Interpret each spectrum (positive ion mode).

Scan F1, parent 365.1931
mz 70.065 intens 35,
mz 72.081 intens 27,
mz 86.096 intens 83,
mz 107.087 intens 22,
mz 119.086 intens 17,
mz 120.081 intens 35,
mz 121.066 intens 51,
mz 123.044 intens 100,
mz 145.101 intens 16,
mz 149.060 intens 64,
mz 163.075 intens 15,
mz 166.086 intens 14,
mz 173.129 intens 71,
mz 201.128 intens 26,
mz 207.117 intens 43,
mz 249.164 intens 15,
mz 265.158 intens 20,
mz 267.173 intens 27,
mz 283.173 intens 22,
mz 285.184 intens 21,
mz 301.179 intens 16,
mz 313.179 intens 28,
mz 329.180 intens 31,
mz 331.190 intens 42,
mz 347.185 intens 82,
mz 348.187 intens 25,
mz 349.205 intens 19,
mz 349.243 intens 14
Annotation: Losses from the precursor: H2O to 347.185, CH2O2 + H2O to 301.179. By mass alone: 145.101 C11H13+, 120.081 C8H10N+, 119.086 C9H11+, 107.087 C8H11+, 86.096 C5H12N+, 72.081 C4H10N+, 70.065 C4H8N+. Possible markers: 120.081 (phenylalanine immonium), 86.096 (leucine or isoleucine immonium), 70.065 (proline immonium). No confident formula. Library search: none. tR 150 s.

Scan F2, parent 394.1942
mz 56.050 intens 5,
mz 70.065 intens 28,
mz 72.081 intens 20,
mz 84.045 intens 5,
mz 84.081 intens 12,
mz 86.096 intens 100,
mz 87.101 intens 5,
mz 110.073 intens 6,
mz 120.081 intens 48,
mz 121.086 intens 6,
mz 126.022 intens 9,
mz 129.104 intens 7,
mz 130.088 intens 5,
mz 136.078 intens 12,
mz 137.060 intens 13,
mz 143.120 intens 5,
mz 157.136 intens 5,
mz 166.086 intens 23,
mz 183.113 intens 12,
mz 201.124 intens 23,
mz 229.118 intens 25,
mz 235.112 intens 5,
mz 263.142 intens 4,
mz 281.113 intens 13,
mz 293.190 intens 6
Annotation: Likely formula C19H27N3O6 ([M+H]+, ion C19H28N3O6+). tR 150 s.
Chance of each structure for C19H27N3O6 [M+H]+: 0.20 Ile-Asp-Phe, CCC(C)C(N)C(=O)NC(CC(=O)O)C(=O)NC(Cc1ccccc1)C(=O)O; 0.11 Leu-Asp-Phe, CC(C)CC(N)C(=O)NC(CC(=O)O)C(=O)NC(Cc1ccccc1)C(=O)O; 0.69 something else
Annotated peaks: 281.113 C13H17N2O5+ loss of C6H11NO; 235.112 C17H15O+ loss of C2H13N3O5; 229.118 C10H17N2O4+ loss of C9H11NO2; 201.124 C9H17N2O3+ loss of C10H11NO3; 183.113 C9H15N2O2+; 166.086 C9H12NO2+; 137.060 C8H9O2+; 130.088 C6H12NO2+; 120.081 C8H10N+; 86.096 C5H12N+; 84.081 C5H10N+; 84.045 C4H6NO+; 72.081 C4H10N+; 70.065 C4H8N+; 56.050 C3H6N+

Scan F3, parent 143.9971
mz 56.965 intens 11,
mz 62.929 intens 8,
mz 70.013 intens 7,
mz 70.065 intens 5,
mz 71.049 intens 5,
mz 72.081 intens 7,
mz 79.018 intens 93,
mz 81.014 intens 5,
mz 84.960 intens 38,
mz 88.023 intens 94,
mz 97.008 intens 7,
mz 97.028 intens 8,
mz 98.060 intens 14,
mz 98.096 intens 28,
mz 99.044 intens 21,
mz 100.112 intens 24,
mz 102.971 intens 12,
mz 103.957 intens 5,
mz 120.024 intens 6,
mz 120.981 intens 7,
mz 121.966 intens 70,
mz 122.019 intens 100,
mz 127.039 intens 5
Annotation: Likely inorganic or metal-containing ion. A better scan would help confirm this. tR 151 s.

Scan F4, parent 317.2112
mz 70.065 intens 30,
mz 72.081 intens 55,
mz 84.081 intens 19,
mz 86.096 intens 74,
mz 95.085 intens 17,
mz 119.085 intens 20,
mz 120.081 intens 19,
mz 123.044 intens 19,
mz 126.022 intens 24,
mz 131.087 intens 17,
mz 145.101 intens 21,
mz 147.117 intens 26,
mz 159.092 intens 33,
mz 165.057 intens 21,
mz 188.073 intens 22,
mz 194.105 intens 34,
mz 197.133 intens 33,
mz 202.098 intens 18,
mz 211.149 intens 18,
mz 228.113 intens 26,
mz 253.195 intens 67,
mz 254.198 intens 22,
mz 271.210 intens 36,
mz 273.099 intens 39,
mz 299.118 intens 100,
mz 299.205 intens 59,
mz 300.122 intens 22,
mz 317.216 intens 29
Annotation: Losses from the precursor: CH2O2 + H2O to 253.195. By mass alone: 147.117 C11H15+, 145.101 C11H13+, 119.085 C9H11+, 95.085 C7H11+, 86.096 C5H12N+, 84.081 C5H10N+, 72.081 C4H10N+, 70.065 C4H8N+. Possible markers: 86.096 (leucine or isoleucine immonium), 84.081 (lysine or pipecolate immonium), 70.065 (proline immonium). No confident formula. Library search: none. tR 151 s.

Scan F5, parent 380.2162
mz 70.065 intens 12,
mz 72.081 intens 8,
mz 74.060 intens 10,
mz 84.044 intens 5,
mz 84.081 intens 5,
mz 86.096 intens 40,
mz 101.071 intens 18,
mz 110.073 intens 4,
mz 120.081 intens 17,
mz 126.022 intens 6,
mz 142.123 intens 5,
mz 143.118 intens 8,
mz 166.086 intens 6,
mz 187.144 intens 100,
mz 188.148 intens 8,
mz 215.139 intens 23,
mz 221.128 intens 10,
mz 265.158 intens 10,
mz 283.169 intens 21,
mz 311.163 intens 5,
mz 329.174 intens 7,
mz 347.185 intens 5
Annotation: Likely formula C19H29N3O5 ([M+H]+, ion C19H30N3O5+). tR 152 s.
Chance of each structure for C19H29N3O5 [M+H]+: 0.10 Thr-Ile-Phe, CCC(C)C(NC(=O)C(N)C(C)O)C(=O)NC(Cc1ccccc1)C(=O)O; 0.06 Thr-Leu-Phe, CC(C)CC(NC(=O)C(N)C(C)O)C(=O)NC(Cc1ccccc1)C(=O)O; 0.84 something else
Annotated peaks: 221.128 C12H17N2O2+ loss of C7H13NO3; 215.139 C10H19N2O3+ loss of C9H11NO2; 187.144 C9H19N2O2+ loss of C10H11NO3; 166.086 C9H12NO2+; 143.118 C7H15N2O+; 142.123 C8H16NO+; 120.081 C8H10N+; 101.071 C4H9N2O+; 86.096 C5H12N+; 84.081 C5H10N+; 84.044 C4H6NO+; 74.060 C3H8NO+; 72.081 C4H10N+; 70.065 C4H8N+

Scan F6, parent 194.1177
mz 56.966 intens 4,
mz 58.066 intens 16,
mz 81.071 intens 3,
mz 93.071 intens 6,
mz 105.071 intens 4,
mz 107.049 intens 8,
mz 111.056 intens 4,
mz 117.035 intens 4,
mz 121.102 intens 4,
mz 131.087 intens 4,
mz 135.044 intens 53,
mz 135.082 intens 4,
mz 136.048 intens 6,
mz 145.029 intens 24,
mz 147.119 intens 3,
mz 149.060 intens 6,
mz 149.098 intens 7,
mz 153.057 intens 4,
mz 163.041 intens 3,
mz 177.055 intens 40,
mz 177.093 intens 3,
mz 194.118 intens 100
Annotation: Ion formula probably C11H16NO2+. tR 152 s.
Chance of each structure for C11H16NO2 [M]+: 0.16 (4-carboxyphenyl)methyl-trimethylazanium, C[N+](C)(C)Cc1ccc(C(=O)O)cc1; 0.84 something else
Annotated peaks: 194.118 C11H16NO2+ (precursor); 149.060 C9H9O2+ loss of C2H7N; 135.044 C8H7O2+ loss of C3H9N; 121.102 C9H13+ loss of C2H3NO2; 107.049 C7H7O+ loss of C4H9NO; 105.071 C8H9+ loss of C3H7NO2; 93.071 C7H9+ loss of C4H7NO2; 81.071 C6H9+ loss of C5H7NO2; 58.066 C3H8N+ loss of C8H8O2

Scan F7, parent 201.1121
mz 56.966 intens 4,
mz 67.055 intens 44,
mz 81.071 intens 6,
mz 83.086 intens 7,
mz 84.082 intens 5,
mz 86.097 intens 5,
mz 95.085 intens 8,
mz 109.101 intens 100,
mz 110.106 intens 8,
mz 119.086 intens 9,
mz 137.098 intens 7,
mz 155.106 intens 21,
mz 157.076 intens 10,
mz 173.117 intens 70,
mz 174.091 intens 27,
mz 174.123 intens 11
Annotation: Tentatively Camphoric acid, CC1(C(=O)O)CCC(C(=O)O)C1(C)C (C10H16O4, [M+H]+). tR 152 s.
Chance of each structure for C10H16O4 [M+H]+: 0.62 Camphoric acid, CC1(C(=O)O)CCC(C(=O)O)C1(C)C; 0.38 something else
Annotated peaks: 173.117 C9H17O3+ loss of CO; 155.106 C9H15O2+ loss of CH2O2; 119.086 C9H11+ loss of CH6O4; 109.101 C8H13+ loss of C2H4O4; 95.085 C7H11+ loss of C3H6O4; 83.086 C6H11+ loss of C4H6O4; 81.071 C6H9+ loss of C4H8O4; 67.055 C5H7+ loss of C5H10O4

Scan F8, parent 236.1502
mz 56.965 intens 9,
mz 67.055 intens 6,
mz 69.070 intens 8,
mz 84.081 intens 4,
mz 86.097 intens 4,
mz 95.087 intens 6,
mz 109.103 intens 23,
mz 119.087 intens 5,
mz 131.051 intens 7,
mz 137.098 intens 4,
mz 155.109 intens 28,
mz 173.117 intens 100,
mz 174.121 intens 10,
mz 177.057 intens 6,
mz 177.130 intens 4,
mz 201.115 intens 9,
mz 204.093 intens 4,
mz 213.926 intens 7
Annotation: Likely formula C10H18O5 ([M+NH4]+, ion C10H22NO5+). A better scan would help confirm this. tR 152 s.
Annotated peaks: 173.117 C9H17O3+ loss of CH5NO2; 95.087 C7H11+ loss of C3H11NO5; 69.070 C5H9+ loss of C5H13NO5; 67.055 C5H7+ loss of C5H15NO5

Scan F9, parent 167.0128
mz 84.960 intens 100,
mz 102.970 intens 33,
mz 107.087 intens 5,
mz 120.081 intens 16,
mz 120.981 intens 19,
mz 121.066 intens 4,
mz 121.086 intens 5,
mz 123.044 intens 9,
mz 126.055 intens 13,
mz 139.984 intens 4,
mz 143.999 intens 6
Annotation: Probably not a sample metabolite as such: calcium adduct ion, CaC5H7N2O2+. A better scan would help confirm this. tR 153 s.

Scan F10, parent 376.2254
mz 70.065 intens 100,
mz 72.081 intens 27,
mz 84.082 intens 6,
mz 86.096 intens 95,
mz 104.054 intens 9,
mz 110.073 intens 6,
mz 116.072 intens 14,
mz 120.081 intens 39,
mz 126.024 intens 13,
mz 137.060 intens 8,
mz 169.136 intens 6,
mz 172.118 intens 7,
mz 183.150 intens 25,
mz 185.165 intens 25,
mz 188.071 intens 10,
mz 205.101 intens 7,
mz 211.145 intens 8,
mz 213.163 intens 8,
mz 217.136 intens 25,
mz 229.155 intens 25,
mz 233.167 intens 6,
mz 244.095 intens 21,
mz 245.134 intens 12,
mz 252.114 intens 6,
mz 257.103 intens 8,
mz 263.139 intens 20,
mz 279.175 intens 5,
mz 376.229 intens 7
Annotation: Likely formula C20H29N3O4 ([M+H]+, ion C20H30N3O4+). tR 153 s.
Annotated peaks: 263.139 C14H19N2O3+ loss of C6H11NO; 245.134 C19H17+ loss of CH13N3O4; 244.095 C14H14NO3+ loss of C6H16N2O; 229.155 C11H21N2O3+ loss of C9H9NO; 213.163 C16H21+ loss of C4H9N3O4; 211.145 C11H19N2O2+ loss of C9H11NO2; 205.101 C16H13+ loss of C4H17N3O4; 188.071 C11H10NO2+ loss of C9H20N2O2; 185.165 C10H21N2O+ loss of C10H9NO3; 183.150 C10H19N2O+ loss of C10H11NO3; 137.060 C8H9O2+; 120.081 C8H10N+; 86.096 C5H12N+; 84.082 C5H10N+; 72.081 C4H10N+; 70.065 C4H8N+

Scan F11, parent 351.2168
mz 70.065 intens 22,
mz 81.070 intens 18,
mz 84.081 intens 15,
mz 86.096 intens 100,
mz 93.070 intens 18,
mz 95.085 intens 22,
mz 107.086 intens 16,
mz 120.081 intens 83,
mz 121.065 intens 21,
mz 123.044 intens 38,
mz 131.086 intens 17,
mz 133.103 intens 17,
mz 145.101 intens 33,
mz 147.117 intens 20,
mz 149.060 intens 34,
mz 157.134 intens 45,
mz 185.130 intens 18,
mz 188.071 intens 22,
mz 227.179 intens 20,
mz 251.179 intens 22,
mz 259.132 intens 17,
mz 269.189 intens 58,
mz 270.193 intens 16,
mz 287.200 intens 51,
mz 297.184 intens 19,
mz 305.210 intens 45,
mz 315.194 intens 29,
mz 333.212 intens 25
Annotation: Losses from the precursor: 2 H2O to 315.194, CH2O2 to 305.210, 3 H2O to 297.184, CH2O2 + H2O to 287.200. By mass alone: 147.117 C11H15+, 145.101 C11H13+, 131.086 C10H11+, 120.081 C8H10N+, 107.086 C8H11+, 95.085 C7H11+, 93.070 C7H9+, 86.096 C5H12N+, 84.081 C5H10N+, 81.070 C6H9+, 70.065 C4H8N+. Possible markers: 120.081 (phenylalanine immonium), 86.096 (leucine or isoleucine immonium), 84.081 (lysine or pipecolate immonium). No confident formula. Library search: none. tR 155 s.

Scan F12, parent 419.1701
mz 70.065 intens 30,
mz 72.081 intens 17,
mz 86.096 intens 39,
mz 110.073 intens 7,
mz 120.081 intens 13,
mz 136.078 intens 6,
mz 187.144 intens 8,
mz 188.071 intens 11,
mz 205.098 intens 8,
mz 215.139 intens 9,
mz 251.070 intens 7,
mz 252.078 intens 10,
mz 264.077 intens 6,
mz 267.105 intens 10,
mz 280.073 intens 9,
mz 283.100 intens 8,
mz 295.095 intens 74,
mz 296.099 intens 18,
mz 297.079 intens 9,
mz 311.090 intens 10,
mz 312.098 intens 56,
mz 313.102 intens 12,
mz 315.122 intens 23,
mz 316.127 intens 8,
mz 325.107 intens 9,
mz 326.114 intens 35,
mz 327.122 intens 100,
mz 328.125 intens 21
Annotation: By mass alone: 120.081 C8H10N+, 86.096 C5H12N+, 72.081 C4H10N+, 70.065 C4H8N+. Possible markers: 86.096 (leucine or isoleucine immonium), 70.065 (proline immonium). No confident formula. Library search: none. tR 155 s.

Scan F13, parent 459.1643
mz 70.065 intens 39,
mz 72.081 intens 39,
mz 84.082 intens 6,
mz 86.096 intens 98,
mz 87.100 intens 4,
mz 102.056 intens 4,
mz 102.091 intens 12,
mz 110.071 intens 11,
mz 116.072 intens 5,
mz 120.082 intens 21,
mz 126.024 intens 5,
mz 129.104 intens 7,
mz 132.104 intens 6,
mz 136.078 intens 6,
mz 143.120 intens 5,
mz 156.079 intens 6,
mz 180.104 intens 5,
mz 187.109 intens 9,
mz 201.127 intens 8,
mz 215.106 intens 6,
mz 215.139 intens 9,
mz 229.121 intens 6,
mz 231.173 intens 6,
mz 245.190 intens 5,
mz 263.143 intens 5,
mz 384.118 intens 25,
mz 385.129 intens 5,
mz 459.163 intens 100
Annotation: By mass alone: 86.096 C5H12N+, 84.082 C5H10N+, 72.081 C4H10N+, 70.065 C4H8N+. Possible markers: 86.096 (leucine or isoleucine immonium), 70.065 (proline immonium). No confident formula. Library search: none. tR 156 s.

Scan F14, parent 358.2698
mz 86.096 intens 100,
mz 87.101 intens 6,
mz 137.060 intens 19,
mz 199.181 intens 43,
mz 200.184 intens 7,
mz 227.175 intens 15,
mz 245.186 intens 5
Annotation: Likely formula C18H35N3O4 ([M+H]+, ion C18H36N3O4+). tR 156 s.
Chance of each structure for C18H35N3O4 [M+H]+: 0.15 Leu-leu-leu, CC(C)CC(N)C(=O)NC(CC(C)C)C(=O)NC(CC(C)C)C(=O)O; 0.04 Ile-Ile-Ile, CCC(C)C(N)C(=O)NC(C(=O)NC(C(=O)O)C(C)CC)C(C)CC; 0.81 something else
Annotated peaks: 245.186 C12H25N2O3+ loss of C6H11NO; 227.175 C12H23N2O2+ loss of C6H13NO2; 199.181 C11H23N2O+ loss of C7H13NO3; 137.060 C8H9O2+; 86.096 C5H12N+

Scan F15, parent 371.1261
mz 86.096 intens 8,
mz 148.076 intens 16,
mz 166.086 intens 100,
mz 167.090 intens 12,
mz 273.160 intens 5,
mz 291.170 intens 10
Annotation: Losses from the precursor: SO3 to 291.170. By mass alone: 86.096 C5H12N+. Formula candidates: C16H23N2O6S+ (90% of fragment height). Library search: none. tR 157 s.

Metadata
Sample origin: Mus musculus
Acquired on: Q-Exactive
Preparation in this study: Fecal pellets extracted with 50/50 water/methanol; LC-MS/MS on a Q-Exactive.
Run details: material: feces; medium: high-fat diet; time: collection 8; dose: 8 weeks; genotype: LDLR knockout; setting: In chamber; cage: 1; latitude and longitude as deposited: 32.84 N, 117.26 W; treatment: intermittent hypoxia (IHH); extract: 50/50 water/methanol
Title: Mouse Fecal Metabolites
Tags: Mouse, Fecal, Feces
